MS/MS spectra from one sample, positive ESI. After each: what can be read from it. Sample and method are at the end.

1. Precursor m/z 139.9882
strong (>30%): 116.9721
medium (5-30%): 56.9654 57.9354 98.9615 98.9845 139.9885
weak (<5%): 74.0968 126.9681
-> Likely inorganic or metal-containing ion. A better scan would help confirm this. RT = 10.2 min

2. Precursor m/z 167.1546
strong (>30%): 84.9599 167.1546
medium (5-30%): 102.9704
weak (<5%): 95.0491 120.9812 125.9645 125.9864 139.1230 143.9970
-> Tentative composition C10H19N2+. This spectrum alone may not be enough to confirm it. RT = 10.4 min

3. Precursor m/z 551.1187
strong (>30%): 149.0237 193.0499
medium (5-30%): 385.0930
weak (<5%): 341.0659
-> [M+H]+ of C28H22O12, probably O=C(O)c1ccc(C(=O)OCCOC(=O)c2ccc(C(=O)OCCOC(=O)c3ccc(C(=O)O)cc3)cc2)cc1. Likely class: Carboxylic acids and derivatives. RT = 10.4 min.
Possible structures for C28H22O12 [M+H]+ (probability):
- 74% O=C(O)c1ccc(C(=O)OCCOC(=O)c2ccc(C(=O)OCCOC(=O)c3ccc(C(=O)O)cc3)cc2)cc1
- 26% something else
Fragment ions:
- m/z 385.0930 C20H17O8+ (piece *CCOC(=O)c1ccc(C(=O)OCCOC(=O)c2ccc(C(=O)O)cc2)cc1)
- m/z 193.0499 C10H9O4+ (piece *CCOC(=O)c1ccc(C(=O)O)cc1)
- m/z 149.0237 C8H5O3+ (piece *C(=O)c1ccc(C(=O)O)cc1)

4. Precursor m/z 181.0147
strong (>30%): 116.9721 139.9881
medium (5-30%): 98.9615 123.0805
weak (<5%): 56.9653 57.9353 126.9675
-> Likely inorganic or metal-containing ion. RT = 10.7 min

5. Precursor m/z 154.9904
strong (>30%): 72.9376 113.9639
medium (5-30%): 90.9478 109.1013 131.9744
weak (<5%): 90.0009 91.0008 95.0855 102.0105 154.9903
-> Likely inorganic or metal-containing ion. RT = 10.8 min

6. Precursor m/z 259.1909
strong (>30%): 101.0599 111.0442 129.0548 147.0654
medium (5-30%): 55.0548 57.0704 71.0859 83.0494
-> [M+H]+ of C14H26O4; probably Mono(2-ethylhexyl) adipate, CCCCC(CC)COC(=O)CCCCC(=O)O or a near isomer. Likely class: Fatty Acyls. RT = 10.8 min.
Possible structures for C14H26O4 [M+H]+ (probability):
- 40% Mono(2-ethylhexyl) adipate, CCCCC(CC)COC(=O)CCCCC(=O)O
- 4% Diisobutyl adipate, CC(C)COC(=O)CCCCC(=O)OCC(C)C
- 56% something else
Fragment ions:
- m/z 147.0654 C6H11O4+
- m/z 129.0548 C6H9O3+
- m/z 111.0442 C6H7O2+
- m/z 101.0599 C5H9O2+
- m/z 83.0494 C5H7O+
- m/z 71.0859 C5H11+
- m/z 57.0704 C4H9+
- m/z 55.0548 C4H7+

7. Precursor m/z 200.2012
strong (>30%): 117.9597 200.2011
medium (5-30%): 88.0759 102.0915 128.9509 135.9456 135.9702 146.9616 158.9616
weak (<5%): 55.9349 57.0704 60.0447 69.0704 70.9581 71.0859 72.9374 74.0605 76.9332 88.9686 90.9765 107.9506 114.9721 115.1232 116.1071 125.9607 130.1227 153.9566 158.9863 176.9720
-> Composition C12H26NO+; not identified further. RT = 10.8 min

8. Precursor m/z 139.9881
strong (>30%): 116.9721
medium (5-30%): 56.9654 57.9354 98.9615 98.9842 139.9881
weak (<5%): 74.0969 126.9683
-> Reads as nickel adduct ion (NiC4H6N2+). RT = 10.9 min

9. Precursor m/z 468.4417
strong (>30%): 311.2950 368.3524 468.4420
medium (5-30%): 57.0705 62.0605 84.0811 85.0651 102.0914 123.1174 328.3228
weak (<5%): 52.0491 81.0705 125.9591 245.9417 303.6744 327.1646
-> [M+H]+ of C29H57NO3; probably CCCCCCCCCCCCCCCCCC(=O)OCCN1C(C)(C)CC(O)CC1(C)C or a near isomer. Likely class: Fatty Acyls. RT = 11.0 min.
Possible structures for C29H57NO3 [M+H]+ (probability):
- 72% CCCCCCCCCCCCCCCCCC(=O)OCCN1C(C)(C)CC(O)CC1(C)C
- 28% something else
Fragment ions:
- m/z 468.4420 precursor
- m/z 368.3524 C23H46NO2+
- m/z 311.2950 C20H39O2+
- m/z 123.1174 C9H15+
- m/z 102.0914 C5H12NO+
- m/z 85.0651 C5H9O+
- m/z 84.0811 C5H10N+
- m/z 62.0605 C2H8NO+
- m/z 57.0705 C4H9+

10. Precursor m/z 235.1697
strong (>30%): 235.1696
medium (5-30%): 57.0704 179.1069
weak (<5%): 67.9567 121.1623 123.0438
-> [M+H]+ of C15H22O2, probably 3,5-Ditert-butyl-4-hydroxybenzaldehyde, CC(C)(C)c1cc(C=O)cc(C(C)(C)C)c1O. RT = 11.1 min.
Possible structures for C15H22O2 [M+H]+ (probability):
- 88% 3,5-Ditert-butyl-4-hydroxybenzaldehyde, CC(C)(C)c1cc(C=O)cc(C(C)(C)C)c1O
- 6% 3,5-Di-tert-butylsalicylaldehyde, CC(C)(C)c1cc(C=O)c(O)c(C(C)(C)C)c1
- 6% something else
Fragment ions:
- m/z 235.1696 precursor
- m/z 179.1069 C11H15O2+ (piece *c1cc(C=O)cc(C(C)(C)C)c1O)
- m/z 123.0438 C7H7O2+
- m/z 57.0704 C4H9+ (piece *C(C)(C)C)

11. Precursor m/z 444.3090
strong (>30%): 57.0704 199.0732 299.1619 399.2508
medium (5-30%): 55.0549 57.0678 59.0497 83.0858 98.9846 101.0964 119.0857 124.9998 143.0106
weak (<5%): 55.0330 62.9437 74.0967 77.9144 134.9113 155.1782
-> Ion C20H47NO7P+, likely [M+NH4]+ of C20H43O7P; structure open. RT = 11.2 min.
Fragment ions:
- m/z 399.2508 C18H40O7P+ (C2H7N lost)
- m/z 299.1619 C12H28O6P+
- m/z 199.0732 C6H16O5P+
- m/z 143.0106 C2H8O5P+
- m/z 124.9998 C2H6O4P+
- m/z 119.0857 C9H11+
- m/z 101.0964 C6H13O+
- m/z 98.9846 H4O4P+
- m/z 83.0858 C6H11+
- m/z 59.0497 C3H7O+
- m/z 57.0704 C4H9+
- m/z 55.0549 C4H7+

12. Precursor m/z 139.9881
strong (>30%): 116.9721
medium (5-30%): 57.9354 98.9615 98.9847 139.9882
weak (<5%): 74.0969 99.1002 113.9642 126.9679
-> Likely inorganic or metal-containing ion. RT = 11.3 min

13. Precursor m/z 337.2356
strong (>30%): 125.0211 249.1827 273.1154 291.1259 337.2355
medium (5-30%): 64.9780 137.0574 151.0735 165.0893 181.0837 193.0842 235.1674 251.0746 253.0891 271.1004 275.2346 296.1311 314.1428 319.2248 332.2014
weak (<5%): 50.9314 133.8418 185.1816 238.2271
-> Tentative composition C18H34NaO4+. A better scan would help confirm this. RT = 11.4 min

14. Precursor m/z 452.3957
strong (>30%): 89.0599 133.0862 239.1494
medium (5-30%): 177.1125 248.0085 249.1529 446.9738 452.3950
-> [M+NH4]+ of C24H50O6; probably CCCCCCCCCCCCCCOCCOCCOCCOCCOCCO or a near isomer. Likely class: Organooxygen compounds. RT = 11.5 min.
Possible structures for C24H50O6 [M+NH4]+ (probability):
- 73% CCCCCCCCCCCCCCOCCOCCOCCOCCOCCO
- 27% something else
Fragment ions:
- m/z 452.3950 precursor
- m/z 239.1494 C10H23O6+

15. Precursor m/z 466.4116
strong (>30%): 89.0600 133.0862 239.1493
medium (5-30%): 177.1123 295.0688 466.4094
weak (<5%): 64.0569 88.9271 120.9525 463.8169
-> Ion C25H56NO6+, likely [M+NH4]+ of C25H52O6; structure open. RT = 11.7 min.
Possible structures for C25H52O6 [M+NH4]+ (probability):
- 29% CCCCCCCCCCCCCCCOCCOCCOCCOCCOCCO
- 6% CCCCCCCCCCCCCC(C)OCCOCCOCCOCCOCCO (in silico)
- 65% something else
Fragment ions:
- m/z 466.4094 precursor
- m/z 239.1493 C10H23O6+

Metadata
Organism or sample type: Blautia obeum
Mass spectrometer: Q Exactive
Run details: medium: diluted BHI (5x) with added chemical compounds; extract: methanol-water (1:1); time: 48 h; method: C18 reverse phase, positive mode, Q Exactive; setting: anaerobic culture
Title: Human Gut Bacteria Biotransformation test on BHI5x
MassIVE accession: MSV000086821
